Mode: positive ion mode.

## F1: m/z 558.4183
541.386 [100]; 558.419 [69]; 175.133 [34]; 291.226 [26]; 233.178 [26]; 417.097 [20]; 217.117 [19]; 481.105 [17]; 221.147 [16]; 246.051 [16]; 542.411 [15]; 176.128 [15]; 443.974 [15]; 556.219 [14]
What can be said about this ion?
Ion formula C27H60NO10+; adduct and structure open. This scan alone may not settle the call. tR 322 s.

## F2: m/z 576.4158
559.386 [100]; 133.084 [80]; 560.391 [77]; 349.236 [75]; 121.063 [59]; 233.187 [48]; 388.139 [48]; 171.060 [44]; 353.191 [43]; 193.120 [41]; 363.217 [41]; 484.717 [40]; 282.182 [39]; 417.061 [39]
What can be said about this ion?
Ion formula C30H58NO9+; adduct and structure open. This scan alone may not settle the call. tR 423 s.

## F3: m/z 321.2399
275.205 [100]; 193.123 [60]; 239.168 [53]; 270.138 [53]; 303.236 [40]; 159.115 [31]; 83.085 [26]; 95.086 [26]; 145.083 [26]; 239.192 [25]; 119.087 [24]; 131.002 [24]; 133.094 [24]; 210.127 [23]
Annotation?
Best ion formula, uncertain: C20H33O3+. This scan alone may not settle the call. Some main peaks are unassigned, so the spectrum may be mixed. tR 339 s.

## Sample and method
Sample origin: Citrus sinensis
Instrument: maXis 4G
Study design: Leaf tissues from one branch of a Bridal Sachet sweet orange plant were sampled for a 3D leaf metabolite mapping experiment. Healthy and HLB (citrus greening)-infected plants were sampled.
Sample metadata: extract: ethanol (100%); material: leaf
Data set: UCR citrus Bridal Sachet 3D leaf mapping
